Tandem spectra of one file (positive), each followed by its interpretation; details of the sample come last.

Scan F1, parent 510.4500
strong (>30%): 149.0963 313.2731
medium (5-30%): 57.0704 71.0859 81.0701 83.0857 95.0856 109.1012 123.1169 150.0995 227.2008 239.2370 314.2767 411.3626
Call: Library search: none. Formula candidates: C31H60NO4+ (score 0.65, explains 89%). Assuming C31H60NO4+: main product ions: 411.3626 C29H47O+, 313.2731 C19H37O3+, 239.2370 C16H31O+, 227.2008 C14H27O2+, 149.0963 C10H13O+, 123.1169 C9H15+, 109.1012 C8H13+, 95.0856 C7H11+, 83.0857 C6H11+, 81.0701 C6H9+, 71.0859 C5H11+, 57.0704 C4H9+. Observed at 321 s.

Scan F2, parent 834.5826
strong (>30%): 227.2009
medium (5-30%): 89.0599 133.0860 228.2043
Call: Likely CCCCCCCCCCCC(=O)OCCOCCOCCOCCOCCOCCOCCOCCOCCOCCOCCOCCOCCOCCO or a close isomer (C40H80O16, [M+NH4]+). Likely class: Fatty Acyls. Observed at 319 s.
Chance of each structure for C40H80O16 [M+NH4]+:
- CCCCCCCCCCCC(=O)OCCOCCOCCOCCOCCOCCOCCOCCOCCOCCOCCOCCOCCOCCO, p=0.75
- something else, p=0.25
Annotated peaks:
- 89.0599 C4H9O2+
- 133.0860 C6H13O3+
- 227.2009 C14H27O2+

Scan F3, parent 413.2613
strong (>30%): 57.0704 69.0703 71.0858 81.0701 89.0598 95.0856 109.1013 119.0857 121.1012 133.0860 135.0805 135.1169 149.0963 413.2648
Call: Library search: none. No formula scored well. Low-mass fragments fit 135.1169 C10H15+, 121.1012 C9H13+, 119.0857 C9H11+, 109.1013 C8H13+, 95.0856 C7H11+, 89.0598 C4H9O2+, 81.0701 C6H9+, 71.0858 C5H11+, 69.0703 C5H9+, 57.0704 C4H9+. Often a marker: 89.0598 (polyethylene glycol unit); isomers are possible. Observed at 317 s.

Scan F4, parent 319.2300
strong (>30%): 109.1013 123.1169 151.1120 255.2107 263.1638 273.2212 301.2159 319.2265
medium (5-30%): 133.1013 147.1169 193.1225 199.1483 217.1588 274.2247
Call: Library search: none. No formula scored well. Low-mass fragments fit 109.1013 C8H13+. Observed at 317 s.

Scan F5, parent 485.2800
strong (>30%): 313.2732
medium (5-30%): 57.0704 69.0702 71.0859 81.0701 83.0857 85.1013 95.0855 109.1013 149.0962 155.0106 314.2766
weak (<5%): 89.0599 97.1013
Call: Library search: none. No formula scored well. Low-mass fragments fit 109.1013 C8H13+, 95.0855 C7H11+, 85.1013 C6H13+, 83.0857 C6H11+, 81.0701 C6H9+, 71.0859 C5H11+, 69.0702 C5H9+, 57.0704 C4H9+. Observed at 318 s.

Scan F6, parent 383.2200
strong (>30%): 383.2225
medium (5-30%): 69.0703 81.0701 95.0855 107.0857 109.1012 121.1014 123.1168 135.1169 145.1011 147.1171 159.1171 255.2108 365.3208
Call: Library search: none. Formula candidates: C19H31N2O6+ (score 0.10, explains 90%). Low-mass fragments fit 159.1171 C12H15+, 147.1171 C11H15+, 145.1011 C11H13+, 135.1169 C10H15+, 123.1168 C9H15+, 121.1014 C9H13+, 109.1012 C8H13+, 107.0857 C8H11+, 95.0855 C7H11+, 81.0701 C6H9+, 69.0703 C5H9+. Observed at 320 s.

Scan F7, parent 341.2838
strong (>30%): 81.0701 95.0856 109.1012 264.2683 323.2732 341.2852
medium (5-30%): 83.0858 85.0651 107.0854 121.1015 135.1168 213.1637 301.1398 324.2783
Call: Ion formula C24H37O+; adduct and structure open. Likely class: Steroids and steroid derivatives. A better scan would help confirm this. Observed at 322 s.
Annotated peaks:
- 81.0701 C6H9+
- 83.0858 C6H11+
- 85.0651 C5H9O+
- 95.0856 C7H11+
- 107.0854 C8H11+
- 109.1012 C8H13+
- 121.1015 C9H13+
- 135.1168 C10H15+
- 213.1637 C16H21+
- 323.2732 C24H35+ (H2O lost)
- 341.2852 precursor

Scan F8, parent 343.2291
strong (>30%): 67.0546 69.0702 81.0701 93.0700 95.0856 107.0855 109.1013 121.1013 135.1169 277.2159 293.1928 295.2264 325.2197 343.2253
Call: Ion formula probably C22H31O3+. The call may need more than this one scan. Observed at 320 s.
Annotated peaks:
- 67.0546 C5H7+
- 69.0702 C5H9+
- 81.0701 C6H9+
- 93.0700 C7H9+
- 95.0856 C7H11+
- 107.0855 C8H11+
- 109.1013 C8H13+
- 121.1013 C9H13+
- 135.1169 C10H15+
- 277.2159 C18H29O2+ (C4H2O lost)
- 343.2253 precursor

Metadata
Sample origin: Rattus norvegicus
Instrument: Q Exactive
Material: feces
Title: ONR RatStudy
Repository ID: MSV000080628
